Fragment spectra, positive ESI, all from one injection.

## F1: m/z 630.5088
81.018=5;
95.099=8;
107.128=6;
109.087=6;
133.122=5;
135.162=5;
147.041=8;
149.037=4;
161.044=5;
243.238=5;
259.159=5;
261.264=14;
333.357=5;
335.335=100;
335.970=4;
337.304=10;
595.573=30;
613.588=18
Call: Ion formula probably C39H68NO5+. A better scan would help confirm this. Some main peaks are unassigned, so the spectrum may be mixed. Eluted at 10.6 min.

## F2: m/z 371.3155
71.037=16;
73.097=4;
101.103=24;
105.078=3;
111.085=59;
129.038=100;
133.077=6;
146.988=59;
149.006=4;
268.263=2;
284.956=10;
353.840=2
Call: Composition C22H43O4+; not identified further. A better scan would help confirm this. Some main peaks are unassigned, so the spectrum may be mixed. Eluted at 10.8 min.

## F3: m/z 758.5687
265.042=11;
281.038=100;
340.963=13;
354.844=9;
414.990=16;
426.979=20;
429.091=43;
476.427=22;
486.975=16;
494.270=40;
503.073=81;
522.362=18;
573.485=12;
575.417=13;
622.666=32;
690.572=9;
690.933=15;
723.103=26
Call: Ion formula probably C42H81NO8P+. A better scan would help confirm this. Some main peaks are unassigned, so the spectrum may be mixed. Eluted at 10.7 min.

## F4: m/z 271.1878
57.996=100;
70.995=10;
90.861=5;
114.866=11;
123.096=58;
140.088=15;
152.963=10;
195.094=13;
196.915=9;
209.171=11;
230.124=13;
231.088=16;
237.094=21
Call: Composition C13H28NaO4+; not identified further. Another ion of the same compound would help confirm this. Some main peaks are unassigned, so the spectrum may be mixed. Eluted at 10.7 min.

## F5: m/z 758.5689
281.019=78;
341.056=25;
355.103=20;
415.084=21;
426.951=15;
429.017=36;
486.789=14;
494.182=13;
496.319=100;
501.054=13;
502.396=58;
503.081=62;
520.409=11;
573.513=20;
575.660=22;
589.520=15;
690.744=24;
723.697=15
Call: Ion formula probably C42H81NO8P+. Eluted at 10.8 min.

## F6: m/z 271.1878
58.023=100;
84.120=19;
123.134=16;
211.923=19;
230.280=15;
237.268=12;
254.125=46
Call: Composition C13H28NaO4+; not identified further. Another ion of the same compound would help confirm this. Some main peaks are unassigned, so the spectrum may be mixed. Eluted at 10.8 min.

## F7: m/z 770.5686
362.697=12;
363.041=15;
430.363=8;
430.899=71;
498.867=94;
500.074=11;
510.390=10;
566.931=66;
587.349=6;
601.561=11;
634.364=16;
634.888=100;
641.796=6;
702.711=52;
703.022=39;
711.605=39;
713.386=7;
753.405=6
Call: Ion formula probably C43H81NO8P+. Some main peaks are unassigned, so the spectrum may be mixed. Eluted at 10.6 min.

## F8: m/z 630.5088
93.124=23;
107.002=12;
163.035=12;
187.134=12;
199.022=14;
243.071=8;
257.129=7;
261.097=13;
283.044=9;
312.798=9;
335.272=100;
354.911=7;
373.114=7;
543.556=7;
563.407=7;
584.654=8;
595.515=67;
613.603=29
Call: Ion formula probably C39H68NO5+. A better scan would help confirm this. Some main peaks are unassigned, so the spectrum may be mixed. Eluted at 10.7 min.

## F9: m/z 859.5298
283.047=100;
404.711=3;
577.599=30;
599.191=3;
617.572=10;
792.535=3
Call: Ion formula probably C43H81NaO13P+. A better scan would help confirm this. Eluted at 10.5 min.

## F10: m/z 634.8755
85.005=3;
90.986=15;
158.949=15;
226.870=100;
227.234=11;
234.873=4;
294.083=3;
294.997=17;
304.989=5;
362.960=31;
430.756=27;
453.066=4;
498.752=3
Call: Reads as inorganic or metal-containing ion. Estimated probability 0.65. Eluted at 10.5 min.

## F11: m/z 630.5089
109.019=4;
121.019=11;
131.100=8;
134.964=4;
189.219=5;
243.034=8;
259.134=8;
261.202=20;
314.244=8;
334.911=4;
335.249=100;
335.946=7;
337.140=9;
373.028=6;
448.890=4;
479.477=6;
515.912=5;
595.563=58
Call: Ion formula probably C39H68NO5+. A better scan would help confirm this. Some main peaks are unassigned, so the spectrum may be mixed. Eluted at 10.5 min.

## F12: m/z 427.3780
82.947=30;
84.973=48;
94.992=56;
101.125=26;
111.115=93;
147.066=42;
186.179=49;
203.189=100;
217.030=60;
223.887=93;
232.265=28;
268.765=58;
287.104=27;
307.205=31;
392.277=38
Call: Ion formula probably C26H51O4+. A better scan would help confirm this. Eluted at 10.5 min.

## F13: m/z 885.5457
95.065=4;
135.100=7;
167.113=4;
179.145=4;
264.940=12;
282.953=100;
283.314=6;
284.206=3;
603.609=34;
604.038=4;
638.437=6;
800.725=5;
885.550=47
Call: Ion formula probably C45H83NaO13P+. Another ion of the same compound would help confirm this. Eluted at 10.6 min.

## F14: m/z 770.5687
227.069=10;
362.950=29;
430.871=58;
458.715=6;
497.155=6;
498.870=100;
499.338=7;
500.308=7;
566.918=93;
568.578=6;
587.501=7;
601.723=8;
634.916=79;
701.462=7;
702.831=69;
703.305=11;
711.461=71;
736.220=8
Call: Ion formula probably C43H81NO8P+. Some main peaks are unassigned, so the spectrum may be mixed. Eluted at 10.4 min.

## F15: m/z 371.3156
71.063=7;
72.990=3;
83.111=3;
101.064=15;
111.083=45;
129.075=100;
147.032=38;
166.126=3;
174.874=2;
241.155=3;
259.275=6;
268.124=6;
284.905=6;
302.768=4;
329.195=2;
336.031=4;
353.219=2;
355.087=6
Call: Composition C22H43O4+; not identified further. A better scan would help confirm this. Some main peaks are unassigned, so the spectrum may be mixed. Eluted at 10.5 min.

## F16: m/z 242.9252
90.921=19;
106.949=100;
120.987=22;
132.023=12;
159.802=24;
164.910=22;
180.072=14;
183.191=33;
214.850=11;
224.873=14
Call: Reads as inorganic or metal-containing ion. Estimated probability 0.65. Eluted at 10.7 min.

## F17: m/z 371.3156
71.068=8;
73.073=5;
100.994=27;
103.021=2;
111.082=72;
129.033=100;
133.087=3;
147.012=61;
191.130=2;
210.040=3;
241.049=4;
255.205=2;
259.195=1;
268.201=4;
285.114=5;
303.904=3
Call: Composition C22H43O4+; not identified further. A better scan would help confirm this. Some main peaks are unassigned, so the spectrum may be mixed. Eluted at 10.7 min.

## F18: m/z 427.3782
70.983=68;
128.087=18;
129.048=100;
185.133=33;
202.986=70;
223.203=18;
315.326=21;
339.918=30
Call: Ion formula probably C26H51O4+. A better scan would help confirm this. Eluted at 10.8 min.

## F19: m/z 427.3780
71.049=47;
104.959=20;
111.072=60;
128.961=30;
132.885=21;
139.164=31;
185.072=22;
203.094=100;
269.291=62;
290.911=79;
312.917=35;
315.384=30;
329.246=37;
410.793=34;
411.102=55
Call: Ion formula probably C26H51O4+. A better scan would help confirm this. Some main peaks are unassigned, so the spectrum may be mixed. Eluted at 10.7 min.

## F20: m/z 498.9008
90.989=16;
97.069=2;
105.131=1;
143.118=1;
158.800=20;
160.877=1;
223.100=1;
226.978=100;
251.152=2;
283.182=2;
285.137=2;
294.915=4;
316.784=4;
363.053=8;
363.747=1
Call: Reads as inorganic or metal-containing ion. A better scan would help confirm this. Estimated probability 0.61. Eluted at 10.7 min.

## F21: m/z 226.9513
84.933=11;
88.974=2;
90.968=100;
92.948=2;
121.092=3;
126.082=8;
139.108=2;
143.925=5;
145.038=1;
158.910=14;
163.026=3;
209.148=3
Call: Reads as inorganic or metal-containing ion. Estimated probability 0.65. Eluted at 10.6 min.

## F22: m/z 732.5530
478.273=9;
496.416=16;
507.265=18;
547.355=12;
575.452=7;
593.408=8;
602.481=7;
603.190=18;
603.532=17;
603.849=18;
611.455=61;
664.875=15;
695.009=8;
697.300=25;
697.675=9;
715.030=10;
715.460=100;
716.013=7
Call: Ion formula probably C40H79NO8P+. Some main peaks are unassigned, so the spectrum may be mixed. Eluted at 10.6 min.

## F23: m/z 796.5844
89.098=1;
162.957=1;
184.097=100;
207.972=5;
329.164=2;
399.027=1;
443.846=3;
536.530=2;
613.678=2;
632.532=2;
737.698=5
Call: Ion formula probably C45H83NO8P+. Estimated probability 0.77. Eluted at 10.7 min.
Peak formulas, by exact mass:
  184.097 = C9H14NO3+

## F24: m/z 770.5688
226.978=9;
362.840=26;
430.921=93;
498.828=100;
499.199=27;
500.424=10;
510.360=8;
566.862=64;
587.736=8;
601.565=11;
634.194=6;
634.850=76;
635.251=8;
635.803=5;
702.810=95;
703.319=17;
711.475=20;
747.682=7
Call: Ion formula probably C43H81NO8P+. Some main peaks are unassigned, so the spectrum may be mixed. Eluted at 10.6 min.

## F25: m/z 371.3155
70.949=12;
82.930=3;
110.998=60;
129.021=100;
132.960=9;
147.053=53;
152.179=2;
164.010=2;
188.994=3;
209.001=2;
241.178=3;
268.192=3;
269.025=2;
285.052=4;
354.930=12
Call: Composition C22H43O4+; not identified further. A better scan would help confirm this. Some main peaks are unassigned, so the spectrum may be mixed. Eluted at 10.6 min.

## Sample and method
Sample origin: Komagataella phaffii
MS platform: Orbitrap ID-X
Preparation in this study: Reverse phase Acquity HSS T3 column (2.1x150 mm, 1.8 um), ACN/water and IPA/ACN with ammonium formate and formic acid, 23 min gradient; Orbitrap ID-X, positive mode, MSn with ion trap MS3.
Run details: material: yeast cells; method: reverse phase, positive mode, MSn (MS3) on Orbitrap ID-X
Study: Komagataella phaffii lipids RP IDX
